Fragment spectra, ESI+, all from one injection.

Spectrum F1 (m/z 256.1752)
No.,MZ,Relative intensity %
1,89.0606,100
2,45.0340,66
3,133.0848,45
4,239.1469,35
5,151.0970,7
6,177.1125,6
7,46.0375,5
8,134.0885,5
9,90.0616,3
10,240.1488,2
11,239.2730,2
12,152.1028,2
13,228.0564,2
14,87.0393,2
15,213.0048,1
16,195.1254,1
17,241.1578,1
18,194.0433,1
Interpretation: Ion formula C10H26NO6+; adduct and structure open. Another ion of the same compound would help confirm this. (p = 0.91). It comes off at 1164 s.
Peak formulas, by exact mass: 239.1469 C10H23O6+ loss of NH3; 177.1125 C8H17O4+ loss of C2H9NO2; 151.0970 C6H15O4+; 133.0848 C6H13O3+; 45.0340 C2H5O+

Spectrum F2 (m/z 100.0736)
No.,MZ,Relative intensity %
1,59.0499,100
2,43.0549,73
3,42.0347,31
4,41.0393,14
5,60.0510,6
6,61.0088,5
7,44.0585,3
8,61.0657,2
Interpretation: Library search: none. No confident formula. Fragments with one fitting formula: 42.0347 C2H4N+. It comes off at 1692 s.

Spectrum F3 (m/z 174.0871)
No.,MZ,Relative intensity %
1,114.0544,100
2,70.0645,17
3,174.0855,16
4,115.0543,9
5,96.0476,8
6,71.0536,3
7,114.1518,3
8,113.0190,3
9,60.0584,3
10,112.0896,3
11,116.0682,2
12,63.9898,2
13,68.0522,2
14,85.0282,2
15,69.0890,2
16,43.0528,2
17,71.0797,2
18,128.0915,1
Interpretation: Ion formula probably C6H12N3O3+. This spectrum alone may not be enough to confirm it. (p = 0.72). It comes off at 269 s.
Candidates for C6H11N3O3 [M+H]+, with the chance of each: 2-oxoarginine, N=C(N)NCCCC(=O)C(=O)O (16%); 5-(hydrazinylmethylideneamino)-2-oxopentanoic acid, NN=CNCCCC(=O)C(=O)O (4%); none of these (80%)
Peak formulas, by exact mass: 174.0855 C6H12N3O3+ precursor; 114.0544 C5H8NO2+ loss of CH4N2O; 70.0645 C4H8N+

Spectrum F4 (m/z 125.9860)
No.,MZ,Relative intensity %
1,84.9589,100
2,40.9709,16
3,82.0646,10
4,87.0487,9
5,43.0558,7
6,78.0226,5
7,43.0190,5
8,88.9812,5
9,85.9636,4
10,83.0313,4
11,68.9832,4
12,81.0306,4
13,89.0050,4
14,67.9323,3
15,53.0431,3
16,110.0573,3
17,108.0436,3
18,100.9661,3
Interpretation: Likely calcium adduct ion: CaC3H4NO2+. This scan alone may not settle the call. (p = 0.69). It comes off at 763 s.

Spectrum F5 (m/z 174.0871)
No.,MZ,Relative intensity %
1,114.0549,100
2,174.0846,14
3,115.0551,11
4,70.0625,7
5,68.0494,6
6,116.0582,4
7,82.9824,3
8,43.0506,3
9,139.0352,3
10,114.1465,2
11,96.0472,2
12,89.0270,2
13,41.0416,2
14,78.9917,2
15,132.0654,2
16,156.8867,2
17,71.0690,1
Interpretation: Ion formula probably C6H12N3O3+. This spectrum alone may not be enough to confirm it. (p = 0.73). It comes off at 297 s.
Candidates for C6H11N3O3 [M+H]+, with the chance of each: 2-oxoarginine, N=C(N)NCCCC(=O)C(=O)O (16%); 5-(hydrazinylmethylideneamino)-2-oxopentanoic acid, NN=CNCCCC(=O)C(=O)O (4%); none of these (80%)
Peak formulas, by exact mass: 174.0846 C6H12N3O3+ precursor; 114.0549 C5H8NO2+ loss of CH4N2O; 68.0494 C4H6N+

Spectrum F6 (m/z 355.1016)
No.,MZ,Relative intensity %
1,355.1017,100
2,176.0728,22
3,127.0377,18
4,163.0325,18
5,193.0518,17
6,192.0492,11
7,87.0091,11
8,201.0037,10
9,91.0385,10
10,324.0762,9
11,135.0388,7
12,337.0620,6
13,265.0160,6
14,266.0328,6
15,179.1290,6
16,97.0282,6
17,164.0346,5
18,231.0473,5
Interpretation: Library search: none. No confident formula. Fragments with one fitting formula: 91.0385 C3H7O3+. It comes off at 1139 s.

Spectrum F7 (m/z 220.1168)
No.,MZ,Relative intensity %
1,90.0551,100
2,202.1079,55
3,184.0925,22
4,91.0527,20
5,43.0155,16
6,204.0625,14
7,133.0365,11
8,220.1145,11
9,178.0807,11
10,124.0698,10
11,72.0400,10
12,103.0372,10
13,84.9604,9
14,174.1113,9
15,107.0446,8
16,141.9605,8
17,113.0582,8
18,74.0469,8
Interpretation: [M+H]+ of C9H17NO5; best candidate, uncertain: pantothenic acid, CC(C)(CO)C(O)C(=O)NCCC(=O)O. (p = 0.56). It comes off at 1105 s.
Candidates for C9H17NO5 [M+H]+, with the chance of each: pantothenic acid, CC(C)(CO)C(O)C(=O)NCCC(=O)O (56%); none of these (44%)
Peak formulas, by exact mass: 220.1145 C9H18NO5+ precursor; 202.1079 C9H16NO4+ loss of H2O; 174.1113 C8H16NO3+ loss of CH2O2; 113.0582 C6H9O2+; 90.0551 C3H8NO2+

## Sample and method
Organism: Fraxinus excelsior
MS platform: 6520 Q-TOF LC/MS (Agilent)
Material: leaf
Health: low susceptibility to ash dieback (tolerant)
Extract: 80% methanol
Genotype: tree genotype E
Title: MetaboLights MTBLS372 - GNPS Metabolomic profiling of Fraxinus excelsior genotypes tolerant or susceptible to ash dieback disease reveals changes in iridoid glycosides
Keywords: Fraxinus excelsior
Accession: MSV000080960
